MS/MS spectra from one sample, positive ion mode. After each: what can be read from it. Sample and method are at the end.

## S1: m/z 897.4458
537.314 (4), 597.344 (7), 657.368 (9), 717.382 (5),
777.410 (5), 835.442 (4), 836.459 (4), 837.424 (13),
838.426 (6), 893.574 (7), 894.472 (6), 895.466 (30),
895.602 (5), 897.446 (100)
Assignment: Best ion formula, uncertain: C43H70NaO18+. This scan alone may not settle the call. Observed at 395 s.

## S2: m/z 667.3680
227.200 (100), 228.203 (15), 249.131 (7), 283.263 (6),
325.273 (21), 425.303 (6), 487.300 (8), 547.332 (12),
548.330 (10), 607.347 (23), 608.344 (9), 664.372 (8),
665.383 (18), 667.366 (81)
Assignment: Neutral losses: C2H4O2 to 607.347. Observed at 402 s.

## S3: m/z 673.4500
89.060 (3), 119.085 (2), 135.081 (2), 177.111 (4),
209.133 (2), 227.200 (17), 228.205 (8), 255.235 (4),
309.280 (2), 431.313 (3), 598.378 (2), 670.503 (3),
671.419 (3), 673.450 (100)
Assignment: Best ion formula, uncertain: C36H65O11+. Observed at 405 s.

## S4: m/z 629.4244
87.043 (2) [C4H7O2+], 89.060 (4), 133.087 (6), 155.096 (2),
177.113 (2), 225.135 (2), 227.200 (28) [C14H27O2+], 228.204 (13),
255.232 (4) [C16H31O2+], 283.267 (3), 626.415 (2), 627.417 (2),
627.475 (2), 629.424 (100) [C34H61O10+ precursor]
Assignment: Best ion formula, uncertain: C34H61O10+. (p = 0.59). Observed at 405 s.
Structure candidates for C34H60O10 [M+H]+, most likely first: CCCCCCCCCCCC(=O)OCCOCCOCCOCCOCCOCCOCCOCCOc1ccccc1: 0.19 | not listed: 0.81

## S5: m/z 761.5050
89.060 (3) [C4H9O2+], 135.118 (3), 147.101 (2) [C7H15O3+], 177.108 (2),
227.200 (25) [C14H27O2+], 228.202 (4), 325.266 (4), 326.281 (3),
705.382 (5), 758.457 (3), 758.553 (3), 759.495 (3),
759.982 (3), 761.501 (100) [C40H73O13+ precursor]
Assignment: Best ion formula, uncertain: C40H73O13+. Class: Phenol ethers. (p = 0.58). Observed at 402 s.
Structure candidates for C40H72O13 [M+H]+, most likely first: CCCCCCCCCCCC(=O)OCCOCCOCCOCCOCCOCCOCCOCCOCCOCCOCCOc1ccccc1: 0.21 | not listed: 0.79

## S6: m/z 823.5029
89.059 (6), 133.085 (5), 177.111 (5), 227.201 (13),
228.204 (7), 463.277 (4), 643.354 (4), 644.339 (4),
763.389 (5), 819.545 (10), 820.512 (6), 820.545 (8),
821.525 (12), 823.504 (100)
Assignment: Best ion formula, uncertain: C39H76NaO16+. This ion alone may not settle the call. Observed at 397 s.

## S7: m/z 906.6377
89.060 (6) [C4H9O2+], 133.087 (9) [C6H13O3+], 177.114 (5), 227.203 (2),
255.231 (100) [C16H31O2+], 256.235 (20), 257.237 (4), 299.258 (3),
889.616 (3), 890.607 (2), 906.640 (49) [C44H92NO17+ precursor]
Assignment: Likely CCCCCCCCCCCCCC(=O)OCCOCCOCCOCCOCCOCCOCCOCCOCCOCCOCCOCCOCCOCCOCCO or a close isomer (C44H88O17, [M+NH4]+). Class: Fatty Acyls. (p = 0.77). Observed at 408 s.
Structure candidates for C44H88O17 [M+NH4]+, most likely first: CCCCCCCCCCCCCC(=O)OCCOCCOCCOCCOCCOCCOCCOCCOCCOCCOCCOCCOCCOCCOCCO: 0.77 | not listed: 0.23

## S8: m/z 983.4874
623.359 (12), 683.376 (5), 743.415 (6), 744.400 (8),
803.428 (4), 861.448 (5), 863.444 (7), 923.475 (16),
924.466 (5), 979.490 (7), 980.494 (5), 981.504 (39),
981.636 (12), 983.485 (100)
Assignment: Best ion formula, uncertain: C47H76NaO20+. This scan alone may not settle the call. Observed at 397 s.

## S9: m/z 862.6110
89.060 (6) [C4H9O2+], 133.086 (9) [C6H13O3+], 177.113 (3), 255.231 (100) [C16H31O2+],
256.235 (17), 257.238 (2), 862.612 (50) [C42H88NO16+ precursor]
Assignment: Likely CCCCCCCCCCCCCC(=O)OCCOCCOCCOCCOCCOCCOCCOCCOCCOCCOCCOCCOCCOCCO or a close isomer (C42H84O16, [M+NH4]+). Class: Fatty Acyls. (p = 0.78). Observed at 410 s.
Structure candidates for C42H84O16 [M+NH4]+, most likely first: CCCCCCCCCCCCCC(=O)OCCOCCOCCOCCOCCOCCOCCOCCOCCOCCOCCOCCOCCOCCO: 0.78 | not listed: 0.22

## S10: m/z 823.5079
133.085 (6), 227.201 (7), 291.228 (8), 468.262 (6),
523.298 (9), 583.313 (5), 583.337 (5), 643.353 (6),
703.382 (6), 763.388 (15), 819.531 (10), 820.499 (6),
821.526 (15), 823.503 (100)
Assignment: Best ion formula, uncertain: C39H76NaO16+. This ion alone may not settle the call. Observed at 397 s.

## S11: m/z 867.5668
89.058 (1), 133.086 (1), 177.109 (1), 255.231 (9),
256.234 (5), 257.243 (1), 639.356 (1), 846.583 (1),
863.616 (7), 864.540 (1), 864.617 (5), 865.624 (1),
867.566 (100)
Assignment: Best ion formula, uncertain: C42H84NaO16+. This ion alone may not settle the call. Observed at 409 s.

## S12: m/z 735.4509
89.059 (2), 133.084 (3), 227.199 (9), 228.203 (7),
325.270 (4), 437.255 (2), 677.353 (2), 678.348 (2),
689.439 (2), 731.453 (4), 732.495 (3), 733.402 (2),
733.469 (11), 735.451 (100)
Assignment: Best ion formula, uncertain: C35H68NaO14+. This ion alone may not settle the call. Observed at 399 s.

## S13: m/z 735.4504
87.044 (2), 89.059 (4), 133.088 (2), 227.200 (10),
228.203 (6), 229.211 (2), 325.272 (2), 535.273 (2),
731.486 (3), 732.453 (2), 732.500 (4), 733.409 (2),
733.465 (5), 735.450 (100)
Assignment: Best ion formula, uncertain: C35H68NaO14+. This ion alone may not settle the call. Observed at 401 s.

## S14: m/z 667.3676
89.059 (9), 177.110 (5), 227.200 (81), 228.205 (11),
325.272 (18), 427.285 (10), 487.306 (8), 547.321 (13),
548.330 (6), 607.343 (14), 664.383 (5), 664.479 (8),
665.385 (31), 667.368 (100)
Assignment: Neutral losses: C2H4O2 to 607.343. By mass alone: 89.059 C4H9O2+. Observed at 403 s.

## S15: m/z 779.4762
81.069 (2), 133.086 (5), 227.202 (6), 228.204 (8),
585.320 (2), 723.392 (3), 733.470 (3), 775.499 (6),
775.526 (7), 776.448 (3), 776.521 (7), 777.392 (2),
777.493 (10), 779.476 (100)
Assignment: Neutral losses: CH2O2 to 733.470. By mass alone: 133.086 C6H13O3+. Often a marker: 133.086 (polyethylene glycol unit); isomers are possible. Observed at 399 s.

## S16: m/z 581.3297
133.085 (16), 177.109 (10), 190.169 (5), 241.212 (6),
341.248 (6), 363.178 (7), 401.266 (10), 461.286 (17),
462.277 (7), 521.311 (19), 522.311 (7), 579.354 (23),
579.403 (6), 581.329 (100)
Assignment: Best ion formula, uncertain: C29H50NaO10+. This scan alone may not settle the call. Observed at 399 s.

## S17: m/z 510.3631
89.059 (5) [C4H9O2+], 133.086 (5) [C6H13O3+], 227.200 (100) [C14H27O2+], 228.203 (14),
255.232 (31) [C16H31O2+], 256.235 (9), 465.347 (5), 500.325 (3),
500.828 (2), 507.299 (2), 508.299 (2), 508.842 (2),
510.363 (28) [C25H52NO9+ precursor]
Assignment: Best ion formula, uncertain: C25H52NO9+. (p = 0.66). Observed at 408 s.
Structure candidates for C25H48O9 [M+NH4]+, most likely first: CCCCCCCCCCCC(=O)OCCOCCOCCOCCOCCOCC(=O)OC: 0.42 | CCCCCCCCCCCC(=O)OCCOCCOCCOCCOCCOCCC(=O)O: 0.12 | not listed: 0.46

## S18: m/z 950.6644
89.060 (5) [C4H9O2+], 133.086 (9) [C6H13O3+], 177.113 (7), 255.232 (100) [C16H31O2+],
256.235 (16), 343.278 (2), 950.666 (55) [C46H96NO18+ precursor]
Assignment: Likely CCCCCCCCCCCCCC(=O)OCCOCCOCCOCCOCCOCCOCCOCCOCCOCCOCCOCCOCCOCCOCCOCCO or a close isomer (C46H92O18, [M+NH4]+). Class: Fatty Acyls. (p = 0.72). Observed at 408 s.
Structure candidates for C46H92O18 [M+NH4]+, most likely first: CCCCCCCCCCCCCC(=O)OCCOCCOCCOCCOCCOCCOCCOCCOCCOCCOCCOCCOCCOCCOCCOCCO: 0.72 | not listed: 0.28

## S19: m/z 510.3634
89.061 (3), 133.088 (3), 227.200 (100) [C14H27O2+], 228.204 (18),
255.232 (24) [C16H31O2+], 256.235 (6), 465.337 (3), 507.299 (3),
510.365 (27) [C25H52NO9+ precursor]
Assignment: Ion C25H52NO9+, likely [M+NH4]+ of C25H48O9; structure open. This scan alone may not settle the call. (p = 0.73). Observed at 409 s.
Structure candidates for C25H48O9 [M+NH4]+, most likely first: CCCCCCCCCCCC(=O)OCCOCCOCCOCCOCCOCCC(=O)O: 0.34 | CCCCCCCCCCCC(=O)OCCOCCOCCOCCOCCOCC(=O)OC: 0.12 | not listed: 0.54

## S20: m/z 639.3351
133.085 (5) [C6H13O3+], 133.100 (5), 145.100 (4), 257.224 (7),
399.248 (5) [C23H36NaO4+], 459.268 (13), 517.312 (4), 519.295 (13),
520.290 (5), 577.331 (5) [C30H50NaO9+], 579.313 (28) [C29H48NaO10+], 580.317 (12),
637.356 (25), 639.335 (100) [C31H52NaO12+ precursor]
Assignment: Best ion formula, uncertain: C31H52NaO12+. This scan alone may not settle the call. (p = 0.81). Observed at 394 s.

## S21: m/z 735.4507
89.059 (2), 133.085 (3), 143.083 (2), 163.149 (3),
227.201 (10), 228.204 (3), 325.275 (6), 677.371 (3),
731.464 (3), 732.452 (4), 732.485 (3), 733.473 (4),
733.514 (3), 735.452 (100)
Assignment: Best ion formula, uncertain: C35H68NaO14+. This ion alone may not settle the call. Observed at 402 s.

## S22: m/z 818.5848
89.060 (6) [C4H9O2+], 133.085 (8) [C6H13O3+], 177.111 (4), 255.232 (100) [C16H31O2+],
256.235 (17), 257.239 (2), 801.558 (3), 818.586 (58) [C40H84NO15+ precursor]
Assignment: Likely CCCCCCCCCCCCCC(=O)OCCOCCOCCOCCOCCOCCOCCOCCOCCOCCOCCOCCOCCO or a close isomer (C40H80O15, [M+NH4]+). Class: Fatty Acyls. (p = 0.78). Observed at 410 s.
Structure candidates for C40H80O15 [M+NH4]+, most likely first: CCCCCCCCCCCCCC(=O)OCCOCCOCCOCCOCCOCCOCCOCCOCCOCCOCCOCCOCCO: 0.78 | not listed: 0.22

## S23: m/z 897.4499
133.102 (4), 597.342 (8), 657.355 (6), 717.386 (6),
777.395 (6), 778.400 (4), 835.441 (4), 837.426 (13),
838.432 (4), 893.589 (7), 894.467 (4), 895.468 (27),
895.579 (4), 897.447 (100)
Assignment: Best ion formula, uncertain: C43H70NaO18+. This scan alone may not settle the call. Observed at 396 s.

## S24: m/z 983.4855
564.328 (5), 623.352 (6) [C35H52NaO8+], 683.380 (10), 741.420 (5),
743.398 (13), 863.449 (9), 921.485 (5) [C46H74NaO17+], 923.460 (12) [C45H72NaO18+],
924.467 (9), 925.476 (5), 979.528 (5), 981.493 (35),
981.625 (14), 983.484 (100) [C47H76NaO20+ precursor]
Assignment: Best ion formula, uncertain: C47H76NaO20+. This scan alone may not settle the call. (p = 0.86). Observed at 399 s.

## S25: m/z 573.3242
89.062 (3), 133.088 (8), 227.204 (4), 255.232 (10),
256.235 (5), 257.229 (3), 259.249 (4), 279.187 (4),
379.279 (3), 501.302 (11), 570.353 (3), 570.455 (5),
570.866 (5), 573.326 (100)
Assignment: Not annotated. Observed at 406 s.

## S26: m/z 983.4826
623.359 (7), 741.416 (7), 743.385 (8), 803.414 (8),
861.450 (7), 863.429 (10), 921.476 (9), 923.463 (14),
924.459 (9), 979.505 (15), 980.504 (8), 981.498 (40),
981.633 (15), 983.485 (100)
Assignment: Best ion formula, uncertain: C47H76NaO20+. Observed at 396 s.

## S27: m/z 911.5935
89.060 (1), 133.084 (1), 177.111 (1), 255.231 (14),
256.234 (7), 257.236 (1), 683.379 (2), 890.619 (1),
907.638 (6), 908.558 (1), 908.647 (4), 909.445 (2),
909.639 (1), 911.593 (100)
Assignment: Likely CCCCCCCCCCCCCC(=O)OCCOCCOCCOCCOCCOCCOCCOCCOCCOCCOCCOCCOCCOCCOCCO or a close isomer (C44H88O17, [M+Na]+). Observed at 409 s.

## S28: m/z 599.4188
133.084 (3), 227.200 (100) [C14H27O2+], 228.204 (14), 229.206 (2),
255.229 (2), 553.402 (2), 581.390 (2), 599.421 (30) [C33H59O9+ precursor]
Assignment: Best ion formula, uncertain: C33H59O9+. This scan alone may not settle the call. (p = 0.83). Observed at 404 s.
Structure candidates for C33H60O10 [M+H-H2O]+, most likely first: Nonoxynol-9, CCCCCCCCCc1ccc(OCCOCCOCCOCCOCCOCCOCCOCCOCCO)cc1: 0.19 | not listed: 0.81

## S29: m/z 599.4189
89.059 (2), 133.085 (4), 205.107 (2), 221.136 (3),
227.200 (100) [C14H27O2+], 228.204 (17), 255.231 (6) [C16H31O2+], 553.402 (3),
581.392 (3), 599.420 (33) [C33H59O9+ precursor]
Assignment: Best ion formula, uncertain: C33H59O9+. This scan alone may not settle the call. (p = 0.80). Observed at 405 s.
Structure candidates for C33H60O10 [M+H-H2O]+, most likely first: Nonoxynol-9, CCCCCCCCCc1ccc(OCCOCCOCCOCCOCCOCCOCCOCCOCCO)cc1: 0.19 | not listed: 0.81

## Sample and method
Organism or sample type: Homo sapiens
MS platform: maXis impact HD
Material: stool (fecal swab)
Extract: 90% ethanol-water
Method: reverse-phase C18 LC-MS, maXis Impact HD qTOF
Project: American Gut Phase 1 - Metabolomics
